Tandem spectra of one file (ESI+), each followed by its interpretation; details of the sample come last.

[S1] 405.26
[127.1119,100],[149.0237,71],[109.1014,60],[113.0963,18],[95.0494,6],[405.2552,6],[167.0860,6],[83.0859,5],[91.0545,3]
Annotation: By mass alone: 127.1119 C8H15O+, 113.0963 C7H13O+, 109.1014 C8H13+, 95.0494 C6H7O+. No formula scored well. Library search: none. It comes off at 661 s.

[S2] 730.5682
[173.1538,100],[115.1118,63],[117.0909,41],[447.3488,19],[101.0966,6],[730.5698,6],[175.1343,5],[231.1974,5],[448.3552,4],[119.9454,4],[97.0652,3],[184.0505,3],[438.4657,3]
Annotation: By mass alone: 115.1118 C7H15O+, 101.0966 C6H13O+. No formula scored well. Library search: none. It comes off at 666 s.

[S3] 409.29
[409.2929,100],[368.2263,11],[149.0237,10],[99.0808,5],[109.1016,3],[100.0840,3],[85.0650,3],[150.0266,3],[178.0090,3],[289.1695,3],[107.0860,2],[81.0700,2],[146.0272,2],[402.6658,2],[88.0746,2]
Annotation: By mass alone: 109.1016 C8H13+, 107.0860 C8H11+, 99.0808 C6H11O+, 85.0650 C5H9O+, 81.0700 C6H9+. No formula scored well. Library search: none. It comes off at 657 s.

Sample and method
Source given for the study: Pseudonitzschia
Acquired on: Q-Exactive
Study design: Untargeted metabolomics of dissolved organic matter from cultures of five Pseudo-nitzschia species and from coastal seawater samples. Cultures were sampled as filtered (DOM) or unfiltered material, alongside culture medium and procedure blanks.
Preparation in this study: Solid phase extraction (PPL) of water, eluted with methanol; reverse phase C18 LC-MS, Q Exactive, positive electrospray.
Material: coastal seawater dissolved organic matter
Extract: unfiltered
Setting: coastal seawater site
Study: Pseudonitzschia Metabolomes
Accession: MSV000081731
